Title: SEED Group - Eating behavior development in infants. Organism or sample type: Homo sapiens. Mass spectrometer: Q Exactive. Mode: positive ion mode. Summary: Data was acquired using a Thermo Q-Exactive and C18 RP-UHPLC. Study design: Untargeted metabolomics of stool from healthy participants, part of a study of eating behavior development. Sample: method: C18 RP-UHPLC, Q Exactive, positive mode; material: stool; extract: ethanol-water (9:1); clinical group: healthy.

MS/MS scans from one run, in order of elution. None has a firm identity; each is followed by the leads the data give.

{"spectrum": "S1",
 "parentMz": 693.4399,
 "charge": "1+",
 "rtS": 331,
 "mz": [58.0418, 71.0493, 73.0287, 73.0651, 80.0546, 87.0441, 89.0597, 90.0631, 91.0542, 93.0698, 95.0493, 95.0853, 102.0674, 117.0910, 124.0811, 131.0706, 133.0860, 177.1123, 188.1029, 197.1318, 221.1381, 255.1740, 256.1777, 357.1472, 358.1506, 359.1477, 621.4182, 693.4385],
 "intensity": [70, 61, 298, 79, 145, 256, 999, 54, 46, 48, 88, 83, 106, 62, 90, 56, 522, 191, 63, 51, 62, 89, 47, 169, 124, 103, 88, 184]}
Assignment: Tentatively CC(O)COC(C)COC(C)COC(C)COC(C)COC(C)COC(C)COC(C)COC(C)COC(C)COCCC(=O)O (C33H66O13, [M+Na]+). Another ion of the same compound would help confirm this. (p = 0.61).
Peaks: m/z 71.0493 C4H7O+; m/z 73.0287 C3H5O2+; m/z 73.0651 C4H9O+; m/z 87.0441 C4H7O2+; m/z 89.0597 C4H9O2+; m/z 91.0542 C7H7+; m/z 93.0698 C7H9+; m/z 95.0493 C6H7O+; m/z 95.0853 C7H11+; m/z 117.0910 C6H13O2+; m/z 131.0706 C6H11O3+; m/z 177.1123 C8H17O4+; m/z 197.1318 C15H17+; m/z 221.1381 C10H21O5+; m/z 255.1740 C18H23O+; m/z 693.4385 C33H66NaO13+ precursor

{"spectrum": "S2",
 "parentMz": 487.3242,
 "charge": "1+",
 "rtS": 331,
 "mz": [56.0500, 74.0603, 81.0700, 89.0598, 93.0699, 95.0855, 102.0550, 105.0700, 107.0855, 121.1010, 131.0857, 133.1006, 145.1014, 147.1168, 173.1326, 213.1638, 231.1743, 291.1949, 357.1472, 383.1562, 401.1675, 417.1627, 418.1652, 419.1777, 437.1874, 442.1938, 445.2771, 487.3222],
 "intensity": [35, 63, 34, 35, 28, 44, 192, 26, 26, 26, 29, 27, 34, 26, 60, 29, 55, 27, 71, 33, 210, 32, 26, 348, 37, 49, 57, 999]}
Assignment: Tentative composition C24H48NaO8+. Another ion of the same compound would help confirm this.

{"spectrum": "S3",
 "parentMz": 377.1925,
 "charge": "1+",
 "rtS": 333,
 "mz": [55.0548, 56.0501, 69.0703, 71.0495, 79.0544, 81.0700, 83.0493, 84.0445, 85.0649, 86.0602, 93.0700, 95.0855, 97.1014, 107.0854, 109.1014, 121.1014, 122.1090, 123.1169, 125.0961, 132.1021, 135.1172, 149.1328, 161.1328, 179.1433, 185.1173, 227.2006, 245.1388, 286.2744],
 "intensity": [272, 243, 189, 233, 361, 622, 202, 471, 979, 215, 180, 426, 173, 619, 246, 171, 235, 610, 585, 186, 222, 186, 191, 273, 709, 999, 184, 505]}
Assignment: Candidate ion formulas, none certain: C17H33N2O3S2+ (95% of fragment height); C16H29N2O8+ (95% of fragment height). Small ions: 161.1328 C12H17+, 149.1328 C11H17+, 135.1172 C10H15+, 132.1021 C6H14NO2+, 125.0961 C8H13O+, 123.1169 C9H15+, 121.1014 C9H13+, 109.1014 C8H13+, 107.0854 C8H11+, 97.1014 C7H13+, 95.0855 C7H11+, 93.0700 C7H9+, 86.0602 C4H8NO+, 85.0649 C5H9O+, 84.0445 C4H6NO+, 83.0493 C5H7O+, 81.0700 C6H9+, 79.0544 C6H7+, 71.0495 C4H7O+, 69.0703 C5H9+, 56.0501 C3H6N+, 55.0548 C4H7+. Possible markers: 84.0445 (glutamate or glutamine fragment).

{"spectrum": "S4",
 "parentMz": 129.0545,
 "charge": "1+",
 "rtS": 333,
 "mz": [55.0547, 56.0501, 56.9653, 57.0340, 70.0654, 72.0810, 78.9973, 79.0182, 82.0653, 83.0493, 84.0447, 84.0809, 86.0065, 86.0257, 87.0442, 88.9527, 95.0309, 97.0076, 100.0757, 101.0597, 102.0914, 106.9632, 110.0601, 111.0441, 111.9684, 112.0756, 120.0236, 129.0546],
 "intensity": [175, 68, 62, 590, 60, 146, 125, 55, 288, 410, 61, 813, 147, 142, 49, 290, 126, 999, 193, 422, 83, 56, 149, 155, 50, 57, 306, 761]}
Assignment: Neutral losses: H2O to 111.0441, CO to 101.0597, CH2O2 to 83.0493, C2H2O3 to 55.0547. Small ions: 111.0441 C6H7O2+, 101.0597 C5H9O2+, 84.0447 C4H6NO+, 83.0493 C5H7O+, 57.0340 C3H5O+, 56.0501 C3H6N+, 55.0547 C4H7+.

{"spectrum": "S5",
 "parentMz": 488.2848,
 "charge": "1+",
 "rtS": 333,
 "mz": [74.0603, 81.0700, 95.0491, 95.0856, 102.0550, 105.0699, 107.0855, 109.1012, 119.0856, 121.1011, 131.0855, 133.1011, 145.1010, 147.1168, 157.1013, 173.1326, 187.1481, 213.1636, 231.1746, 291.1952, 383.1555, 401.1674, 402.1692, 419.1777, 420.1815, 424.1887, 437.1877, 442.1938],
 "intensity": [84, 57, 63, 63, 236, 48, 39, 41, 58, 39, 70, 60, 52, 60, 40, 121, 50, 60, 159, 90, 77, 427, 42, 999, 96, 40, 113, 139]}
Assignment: Composition C24H42NO9+; not identified further. Much of the strong signal is not assigned to this ion.

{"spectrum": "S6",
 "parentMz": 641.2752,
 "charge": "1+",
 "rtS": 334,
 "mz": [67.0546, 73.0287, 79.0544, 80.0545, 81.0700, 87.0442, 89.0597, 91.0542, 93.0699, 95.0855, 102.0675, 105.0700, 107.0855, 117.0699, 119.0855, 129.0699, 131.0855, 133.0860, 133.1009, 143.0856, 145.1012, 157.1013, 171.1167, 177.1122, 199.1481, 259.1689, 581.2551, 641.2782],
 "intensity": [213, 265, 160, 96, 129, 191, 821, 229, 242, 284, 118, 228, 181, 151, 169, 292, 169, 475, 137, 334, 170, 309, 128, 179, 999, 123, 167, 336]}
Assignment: Candidate ion formulas, none certain: C26H45N2O16+ (100% of fragment height); C38H41O9+ (100% of fragment height). Under C26H45N2O16+: peaks explained: 581.2551 C24H41N2O14+, 259.1689 C17H23O2+, 199.1481 C15H19+, 177.1122 C8H17O4+, 171.1167 C13H15+, 157.1013 C12H13+, 145.1012 C11H13+, 143.0856 C11H11+, 131.0855 C10H11+, 129.0699 C10H9+, 119.0855 C9H11+, 117.0699 C9H9+, 107.0855 C8H11+, 105.0700 C8H9+, 95.0855 C7H11+, 93.0699 C7H9+, 91.0542 C7H7+, 89.0597 C4H9O2+, 87.0442 C4H7O2+, 81.0700 C6H9+, 79.0544 C6H7+, 73.0287 C3H5O2+, 67.0546 C5H7+. Neutral losses: C2H4O2 to 581.2551.

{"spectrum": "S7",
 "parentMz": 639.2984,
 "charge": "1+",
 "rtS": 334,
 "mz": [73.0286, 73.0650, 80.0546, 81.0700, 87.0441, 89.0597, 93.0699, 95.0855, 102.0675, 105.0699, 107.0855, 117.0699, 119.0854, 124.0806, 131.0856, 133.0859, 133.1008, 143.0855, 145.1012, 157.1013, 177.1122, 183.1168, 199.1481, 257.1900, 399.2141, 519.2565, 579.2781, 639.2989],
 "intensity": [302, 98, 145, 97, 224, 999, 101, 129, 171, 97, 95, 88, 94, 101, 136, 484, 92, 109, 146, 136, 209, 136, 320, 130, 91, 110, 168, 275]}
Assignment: C30H48NaO13+; most likely C30H48O13 as [M+Na]+. No structure assigned. Another ion of the same compound would help confirm this. (p = 0.82).
Peaks: m/z 73.0286 C3H5O2+; m/z 73.0650 C4H9O+; m/z 81.0700 C6H9+; m/z 87.0441 C4H7O2+; m/z 89.0597 C4H9O2+; m/z 93.0699 C7H9+; m/z 95.0855 C7H11+; m/z 105.0699 C8H9+; m/z 107.0855 C8H11+; m/z 117.0699 C9H9+; m/z 119.0854 C9H11+; m/z 131.0856 C10H11+; m/z 143.0855 C11H11+; m/z 145.1012 C11H13+; m/z 157.1013 C12H13+; m/z 177.1122 C8H17O4+; m/z 183.1168 C14H15+; m/z 199.1481 C15H19+; m/z 257.1900 C18H25O+; m/z 399.2141 C22H32NaO5+; m/z 579.2781 C28H44NaO11+ (loss of C2H4O2); m/z 639.2989 C30H48NaO13+ precursor

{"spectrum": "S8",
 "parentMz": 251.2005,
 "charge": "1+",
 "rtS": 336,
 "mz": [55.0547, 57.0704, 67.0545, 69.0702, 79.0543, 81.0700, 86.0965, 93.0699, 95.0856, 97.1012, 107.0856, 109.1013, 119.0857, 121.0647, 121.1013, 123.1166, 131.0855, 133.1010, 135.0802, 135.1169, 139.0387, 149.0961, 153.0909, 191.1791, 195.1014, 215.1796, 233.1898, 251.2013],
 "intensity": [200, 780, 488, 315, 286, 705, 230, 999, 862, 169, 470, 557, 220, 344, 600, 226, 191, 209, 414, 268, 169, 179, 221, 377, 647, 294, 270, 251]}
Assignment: Neutral losses: H2O to 233.1898, 2 H2O to 215.1796, C2H4O2 to 191.1791. Small ions: 149.0961 C10H13O+, 135.1169 C10H15+, 135.0802 C9H11O+, 123.1166 C9H15+, 121.1013 C9H13+, 121.0647 C8H9O+, 119.0857 C9H11+, 109.1013 C8H13+, 107.0856 C8H11+, 97.1012 C7H13+, 95.0856 C7H11+, 93.0699 C7H9+, 86.0965 C5H12N+, 81.0700 C6H9+, 79.0543 C6H7+, 69.0702 C5H9+, 67.0545 C5H7+, 57.0704 C4H9+, 55.0547 C4H7+. Possible markers: 86.0965 (leucine or isoleucine immonium).

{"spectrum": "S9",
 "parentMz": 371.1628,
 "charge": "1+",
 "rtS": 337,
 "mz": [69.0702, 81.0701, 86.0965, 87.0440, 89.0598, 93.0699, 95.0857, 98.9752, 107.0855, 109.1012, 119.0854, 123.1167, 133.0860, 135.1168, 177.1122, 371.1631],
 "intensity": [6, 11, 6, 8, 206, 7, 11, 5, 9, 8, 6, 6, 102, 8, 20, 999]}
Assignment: Small ions: 95.0857 C7H11+, 89.0598 C4H9O2+, 81.0701 C6H9+. Possible markers: 89.0598 (polyethylene glycol unit).

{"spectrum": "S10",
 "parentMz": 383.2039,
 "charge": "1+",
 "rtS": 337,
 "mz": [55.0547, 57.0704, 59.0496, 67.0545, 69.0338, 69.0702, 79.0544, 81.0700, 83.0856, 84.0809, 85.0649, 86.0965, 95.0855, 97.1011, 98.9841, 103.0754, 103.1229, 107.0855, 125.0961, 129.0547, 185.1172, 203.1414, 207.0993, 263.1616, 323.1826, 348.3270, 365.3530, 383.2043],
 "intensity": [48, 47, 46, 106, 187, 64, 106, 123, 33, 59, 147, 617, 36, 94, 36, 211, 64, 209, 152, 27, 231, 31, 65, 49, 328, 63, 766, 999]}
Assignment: Neutral losses: C2H4O2 to 323.1826. Small ions: 125.0961 C8H13O+, 107.0855 C8H11+, 103.1229 C5H15N2+, 103.0754 C5H11O2+, 97.1011 C7H13+, 86.0965 C5H12N+, 85.0649 C5H9O+, 84.0809 C5H10N+, 81.0700 C6H9+, 79.0544 C6H7+, 69.0702 C5H9+, 69.0338 C4H5O+, 67.0545 C5H7+, 59.0496 C3H7O+, 57.0704 C4H9+, 55.0547 C4H7+. Possible markers: 86.0965 (leucine or isoleucine immonium).

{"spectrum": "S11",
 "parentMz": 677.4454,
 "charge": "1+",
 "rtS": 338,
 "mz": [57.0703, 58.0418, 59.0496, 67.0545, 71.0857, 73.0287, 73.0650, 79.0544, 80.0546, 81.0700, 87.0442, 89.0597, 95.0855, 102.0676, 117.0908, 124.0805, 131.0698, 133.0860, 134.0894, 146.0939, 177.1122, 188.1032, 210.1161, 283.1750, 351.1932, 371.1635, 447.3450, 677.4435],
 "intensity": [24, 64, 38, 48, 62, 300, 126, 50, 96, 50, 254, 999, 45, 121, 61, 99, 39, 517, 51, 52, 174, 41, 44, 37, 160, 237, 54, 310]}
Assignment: Tentative composition C33H66NaO12+. Another ion of the same compound would help confirm this. (p = 0.73).
Peaks: m/z 67.0545 C5H7+; m/z 71.0857 C5H11+; m/z 73.0287 C3H5O2+; m/z 73.0650 C4H9O+; m/z 79.0544 C6H7+; m/z 81.0700 C6H9+; m/z 87.0442 C4H7O2+; m/z 89.0597 C4H9O2+; m/z 95.0855 C7H11+; m/z 117.0908 C6H13O2+; m/z 177.1122 C8H17O4+; m/z 677.4435 C33H66NaO12+ precursor

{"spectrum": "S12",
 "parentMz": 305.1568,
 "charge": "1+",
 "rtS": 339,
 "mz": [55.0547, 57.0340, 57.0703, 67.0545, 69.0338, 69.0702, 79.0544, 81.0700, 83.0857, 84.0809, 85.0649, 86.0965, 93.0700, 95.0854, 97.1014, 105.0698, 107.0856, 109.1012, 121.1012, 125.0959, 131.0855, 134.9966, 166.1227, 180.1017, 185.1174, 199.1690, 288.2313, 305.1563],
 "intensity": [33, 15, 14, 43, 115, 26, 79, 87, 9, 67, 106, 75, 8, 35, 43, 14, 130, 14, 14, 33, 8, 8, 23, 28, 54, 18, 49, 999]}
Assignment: Small ions: 166.1227 C10H16NO+, 131.0855 C10H11+, 125.0959 C8H13O+, 121.1012 C9H13+, 109.1012 C8H13+, 107.0856 C8H11+, 105.0698 C8H9+, 97.1014 C7H13+, 95.0854 C7H11+, 93.0700 C7H9+, 86.0965 C5H12N+, 85.0649 C5H9O+, 84.0809 C5H10N+, 83.0857 C6H11+, 81.0700 C6H9+, 79.0544 C6H7+, 69.0702 C5H9+, 69.0338 C4H5O+, 67.0545 C5H7+, 57.0703 C4H9+, 57.0340 C3H5O+, 55.0547 C4H7+. Possible markers: 86.0965 (leucine or isoleucine immonium), 84.0809 (lysine or pipecolate immonium).

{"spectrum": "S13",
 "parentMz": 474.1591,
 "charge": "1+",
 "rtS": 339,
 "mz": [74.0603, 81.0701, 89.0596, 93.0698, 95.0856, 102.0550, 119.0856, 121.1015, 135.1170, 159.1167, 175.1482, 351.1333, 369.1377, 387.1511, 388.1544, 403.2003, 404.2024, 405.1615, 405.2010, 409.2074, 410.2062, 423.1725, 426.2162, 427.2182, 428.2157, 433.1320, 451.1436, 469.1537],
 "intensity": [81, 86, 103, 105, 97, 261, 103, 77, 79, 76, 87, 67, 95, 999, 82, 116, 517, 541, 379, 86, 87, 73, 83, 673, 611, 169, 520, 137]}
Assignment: Small ions: 159.1167 C12H15+, 135.1170 C10H15+, 121.1015 C9H13+, 119.0856 C9H11+, 102.0550 C4H8NO2+, 95.0856 C7H11+, 93.0698 C7H9+, 89.0596 C4H9O2+, 81.0701 C6H9+, 74.0603 C3H8NO+.

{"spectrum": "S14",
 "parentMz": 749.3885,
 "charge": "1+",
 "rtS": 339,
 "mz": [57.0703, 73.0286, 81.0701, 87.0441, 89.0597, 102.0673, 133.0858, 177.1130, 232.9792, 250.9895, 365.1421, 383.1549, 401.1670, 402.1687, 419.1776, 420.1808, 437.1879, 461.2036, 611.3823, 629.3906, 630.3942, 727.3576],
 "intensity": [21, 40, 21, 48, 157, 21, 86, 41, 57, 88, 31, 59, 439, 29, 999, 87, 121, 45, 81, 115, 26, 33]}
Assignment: Small ions: 89.0597 C4H9O2+. Possible markers: 89.0597 (polyethylene glycol unit).

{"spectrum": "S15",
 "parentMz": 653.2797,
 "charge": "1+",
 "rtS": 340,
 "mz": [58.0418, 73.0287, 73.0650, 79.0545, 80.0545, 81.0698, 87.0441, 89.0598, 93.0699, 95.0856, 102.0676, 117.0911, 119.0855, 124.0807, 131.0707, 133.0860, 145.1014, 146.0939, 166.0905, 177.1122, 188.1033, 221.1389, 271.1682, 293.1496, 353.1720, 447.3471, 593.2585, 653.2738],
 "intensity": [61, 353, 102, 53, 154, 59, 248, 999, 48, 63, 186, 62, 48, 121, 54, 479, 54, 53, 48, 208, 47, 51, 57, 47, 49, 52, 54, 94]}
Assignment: Candidate ion formulas, none certain: C32H45O14+ (87% of fragment height). The first would be C32H44O14 as [M+H]+. Under C32H45O14+: main product ions: 593.2585 C30H41O12+, 271.1682 C18H23O2+, 221.1389 C10H21O5+, 177.1122 C8H17O4+, 145.1014 C11H13+, 131.0707 C6H11O3+, 119.0855 C9H11+, 117.0911 C6H13O2+, 95.0856 C7H11+, 93.0699 C7H9+, 89.0598 C4H9O2+, 87.0441 C4H7O2+, 81.0698 C6H9+, 79.0545 C6H7+, 73.0650 C4H9O+, 73.0287 C3H5O2+.

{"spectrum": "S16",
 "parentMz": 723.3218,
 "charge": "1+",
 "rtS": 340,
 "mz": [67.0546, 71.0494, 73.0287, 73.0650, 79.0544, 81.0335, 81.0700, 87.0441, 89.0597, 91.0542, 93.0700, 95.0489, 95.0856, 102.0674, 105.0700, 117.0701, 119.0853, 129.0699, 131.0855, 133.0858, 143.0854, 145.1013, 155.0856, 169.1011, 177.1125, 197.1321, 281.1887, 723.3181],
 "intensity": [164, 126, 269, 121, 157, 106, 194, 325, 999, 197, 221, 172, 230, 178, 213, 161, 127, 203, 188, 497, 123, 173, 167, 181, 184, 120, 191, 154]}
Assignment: Tentative composition C34H52NaO15+. Another ion of the same compound would help confirm this. (p = 0.70).
Peaks: m/z 67.0546 C5H7+; m/z 71.0494 C4H7O+; m/z 73.0287 C3H5O2+; m/z 73.0650 C4H9O+; m/z 79.0544 C6H7+; m/z 81.0335 C5H5O+; m/z 81.0700 C6H9+; m/z 87.0441 C4H7O2+; m/z 89.0597 C4H9O2+; m/z 91.0542 C7H7+; m/z 93.0700 C7H9+; m/z 95.0489 C6H7O+; m/z 95.0856 C7H11+; m/z 105.0700 C8H9+; m/z 117.0701 C9H9+; m/z 119.0853 C9H11+; m/z 129.0699 C10H9+; m/z 131.0855 C10H11+; m/z 143.0854 C11H11+; m/z 145.1013 C11H13+; m/z 155.0856 C12H11+; m/z 169.1011 C13H13+; m/z 177.1125 C8H17O4+; m/z 197.1321 C15H17+; m/z 723.3181 C34H52NaO15+ precursor

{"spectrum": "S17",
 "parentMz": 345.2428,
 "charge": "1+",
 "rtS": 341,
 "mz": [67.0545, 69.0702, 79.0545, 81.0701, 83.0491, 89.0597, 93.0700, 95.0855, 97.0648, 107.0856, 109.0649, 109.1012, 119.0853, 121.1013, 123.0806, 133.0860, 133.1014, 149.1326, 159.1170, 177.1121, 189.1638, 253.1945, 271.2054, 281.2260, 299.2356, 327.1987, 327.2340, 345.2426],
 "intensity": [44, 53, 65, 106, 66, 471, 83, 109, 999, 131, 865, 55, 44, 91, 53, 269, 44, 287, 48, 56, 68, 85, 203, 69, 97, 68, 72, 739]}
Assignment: Tentatively 3-oxo-23,24-bisnor-4-cholenoate, CC(C(=O)O)C1CCC2C3CCC4=CC(=O)CCC4(C)C3CCC12C (C22H32O3, [M+H]+). (p = 0.53).
Chance of each structure for C22H32O3 [M+H]+: 0.53 3-oxo-23,24-bisnor-4-cholenoate, CC(C(=O)O)C1CCC2C3CCC4=CC(=O)CCC4(C)C3CCC12C; 0.06 CC(O)(C=O)C1CCC2C3CCC4=CC(=O)CCC4(C)C3CCC21C; 0.04 Testosterone propionate, CCC(=O)OC1CCC2C3CC=C4CC(=O)CCC4(C)C3CCC12C; 0.37 none of these
Peaks: m/z 67.0545 C5H7+; m/z 69.0702 C5H9+; m/z 79.0545 C6H7+; m/z 81.0701 C6H9+; m/z 83.0491 C5H7O+; m/z 93.0700 C7H9+; m/z 95.0855 C7H11+; m/z 97.0648 C6H9O+; m/z 107.0856 C8H11+; m/z 109.0649 C7H9O+; m/z 109.1012 C8H13+; m/z 119.0853 C9H11+; m/z 121.1013 C9H13+; m/z 123.0806 C8H11O+; m/z 149.1326 C11H17+; m/z 159.1170 C12H15+; m/z 189.1638 C14H21+; m/z 253.1945 C19H25+ (loss of C3H8O3); m/z 271.2054 C19H27O+ (loss of C3H6O2); m/z 281.2260 C21H29+ (loss of CH2O2 + H2O); m/z 299.2356 C21H31O+ (loss of CH2O2); m/z 345.2426 C22H33O3+ precursor

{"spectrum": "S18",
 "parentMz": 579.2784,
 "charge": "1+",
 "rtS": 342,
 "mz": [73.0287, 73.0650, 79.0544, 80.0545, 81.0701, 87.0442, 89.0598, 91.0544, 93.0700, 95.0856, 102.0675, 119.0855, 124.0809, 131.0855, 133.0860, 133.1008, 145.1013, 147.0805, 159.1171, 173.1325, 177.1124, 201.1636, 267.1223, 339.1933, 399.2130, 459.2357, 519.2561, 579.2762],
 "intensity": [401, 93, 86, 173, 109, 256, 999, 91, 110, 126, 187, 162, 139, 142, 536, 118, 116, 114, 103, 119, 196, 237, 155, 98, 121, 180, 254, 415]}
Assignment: C28H44NaO11+; most likely C28H44O11 as [M+Na]+. No structure assigned. Another ion of the same compound would help confirm this. (p = 0.77).
Peaks: m/z 73.0287 C3H5O2+; m/z 73.0650 C4H9O+; m/z 79.0544 C6H7+; m/z 81.0701 C6H9+; m/z 87.0442 C4H7O2+; m/z 89.0598 C4H9O2+; m/z 91.0544 C7H7+; m/z 93.0700 C7H9+; m/z 95.0856 C7H11+; m/z 119.0855 C9H11+; m/z 131.0855 C10H11+; m/z 145.1013 C11H13+; m/z 147.0805 C10H11O+; m/z 159.1171 C12H15+; m/z 173.1325 C13H17+; m/z 177.1124 C8H17O4+; m/z 201.1636 C15H21+; m/z 267.1223 C14H19O5+; m/z 339.1933 C20H28NaO3+; m/z 399.2130 C22H32NaO5+; m/z 519.2561 C26H40NaO9+ (loss of C2H4O2); m/z 579.2762 C28H44NaO11+ precursor

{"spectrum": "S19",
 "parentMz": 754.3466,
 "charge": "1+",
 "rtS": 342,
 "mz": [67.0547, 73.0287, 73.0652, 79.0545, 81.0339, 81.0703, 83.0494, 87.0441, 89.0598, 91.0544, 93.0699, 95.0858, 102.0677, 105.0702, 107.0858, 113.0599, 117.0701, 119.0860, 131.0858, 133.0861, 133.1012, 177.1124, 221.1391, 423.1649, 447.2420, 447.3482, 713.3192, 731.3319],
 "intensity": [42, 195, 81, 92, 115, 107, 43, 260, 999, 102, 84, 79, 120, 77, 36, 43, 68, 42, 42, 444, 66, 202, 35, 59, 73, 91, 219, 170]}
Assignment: Small ions: 117.0701 C9H9+, 105.0702 C8H9+, 95.0858 C7H11+, 93.0699 C7H9+, 91.0544 C7H7+, 89.0598 C4H9O2+, 87.0441 C4H7O2+, 81.0703 C6H9+, 81.0339 C5H5O+, 79.0545 C6H7+, 73.0652 C4H9O+, 73.0287 C3H5O2+. Possible markers: 89.0598 (polyethylene glycol unit).
